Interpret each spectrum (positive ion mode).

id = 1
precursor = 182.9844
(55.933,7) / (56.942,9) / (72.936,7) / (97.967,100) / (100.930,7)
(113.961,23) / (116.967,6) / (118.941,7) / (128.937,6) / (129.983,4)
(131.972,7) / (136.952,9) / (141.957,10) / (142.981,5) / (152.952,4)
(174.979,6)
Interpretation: Reads as inorganic or metal-containing ion. Observed at 101 s.

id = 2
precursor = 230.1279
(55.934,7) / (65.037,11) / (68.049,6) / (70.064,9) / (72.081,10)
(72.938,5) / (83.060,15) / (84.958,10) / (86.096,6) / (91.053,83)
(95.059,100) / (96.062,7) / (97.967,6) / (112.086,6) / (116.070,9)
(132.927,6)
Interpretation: Tentatively N-[2-(1H-imidazol-5-yl)ethyl]-2-phenylacetamide, O=C(Cc1ccccc1)NCCc1cnc[nH]1 (C13H15N3O, [M+H]+). Observed at 154 s.
Annotated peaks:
- 65.037 C5H5+
- 68.049 C4H6N+
- 70.064 C4H8N+
- 72.081 C4H10N+
- 83.060 C4H7N2+
- 86.096 C5H12N+
- 91.053 C7H7+
- 95.059 C5H7N2+
- 112.086 C5H10N3+
Ranked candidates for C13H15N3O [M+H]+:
- N-[2-(1H-imidazol-5-yl)ethyl]-2-phenylacetamide, O=C(Cc1ccccc1)NCCc1cnc[nH]1: 56%
- N-[2-(1H-imidazol-2-yl)ethyl]-2-phenylacetamide, O=C(Cc1ccccc1)NCCc1ncc[nH]1: 3%
- other: 41%

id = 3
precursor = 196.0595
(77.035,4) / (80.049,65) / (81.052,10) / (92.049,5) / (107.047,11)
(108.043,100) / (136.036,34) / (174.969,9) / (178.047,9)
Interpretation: [M+H]+ of C9H9NO4, probably N-Acetyl Mesalazine, CC(=O)Nc1ccc(O)c(C(=O)O)c1. Observed at 176 s.
Annotated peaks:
- 80.049 C5H6N+
- 92.049 C6H6N+
- 107.047 C7H7O+
- 108.043 C6H6NO+
- 136.036 C7H6NO2+
- 178.047 C9H8NO3+
Ranked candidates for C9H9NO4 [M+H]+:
- N-Acetyl Mesalazine, CC(=O)Nc1ccc(O)c(C(=O)O)c1: 87%
- other: 13%

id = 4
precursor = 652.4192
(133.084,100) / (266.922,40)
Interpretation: [M+NH4]+ of C28H58O15, probably HO-PEG14-OH, OCCOCCOCCOCCOCCOCCOCCOCCOCCOCCOCCOCCOCCOCCO. Class: Organooxygen compounds. This scan alone may not settle the call. Observed at 220 s.
Annotated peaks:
- 133.084 C6H13O3+ (piece *CCOCCOCCO)
Ranked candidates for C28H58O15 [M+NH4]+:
- HO-PEG14-OH, OCCOCCOCCOCCOCCOCCOCCOCCOCCOCCOCCOCCOCCOCCO: 72%
- other: 28%

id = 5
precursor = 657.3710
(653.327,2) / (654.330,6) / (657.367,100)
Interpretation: Composition C28H58NaO15+; not identified further. This ion alone may not settle the call. Observed at 220 s.

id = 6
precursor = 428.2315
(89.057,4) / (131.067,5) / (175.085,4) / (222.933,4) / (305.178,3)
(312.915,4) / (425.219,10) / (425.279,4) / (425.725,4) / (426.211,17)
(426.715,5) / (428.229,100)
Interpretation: Tentative composition C22H30N5O4+. This scan alone may not settle the call. Observed at 232 s.

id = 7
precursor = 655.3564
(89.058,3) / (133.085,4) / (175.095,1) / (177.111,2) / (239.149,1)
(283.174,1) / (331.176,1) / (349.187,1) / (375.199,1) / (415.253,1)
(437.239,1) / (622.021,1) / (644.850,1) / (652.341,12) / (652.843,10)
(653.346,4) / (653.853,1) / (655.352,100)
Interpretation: Tentative composition C28H56NaO15+. This scan alone may not settle the call. Observed at 240 s.

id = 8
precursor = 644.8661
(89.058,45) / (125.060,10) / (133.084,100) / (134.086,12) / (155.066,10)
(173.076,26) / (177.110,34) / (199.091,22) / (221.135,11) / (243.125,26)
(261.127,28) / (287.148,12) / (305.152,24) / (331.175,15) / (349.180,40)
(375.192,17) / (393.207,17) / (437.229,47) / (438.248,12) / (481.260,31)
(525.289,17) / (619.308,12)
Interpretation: By mass alone: 89.058 C4H9O2+. Commonly read as 89.058 (polyethylene glycol unit), though other structures fit. Observed at 240 s.

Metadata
Species: Homo sapiens
Mass spectrometer: maXis
Material: feces
Clinical group: Crohn's disease
Study: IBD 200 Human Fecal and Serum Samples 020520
Tags: human, fecal, IBD
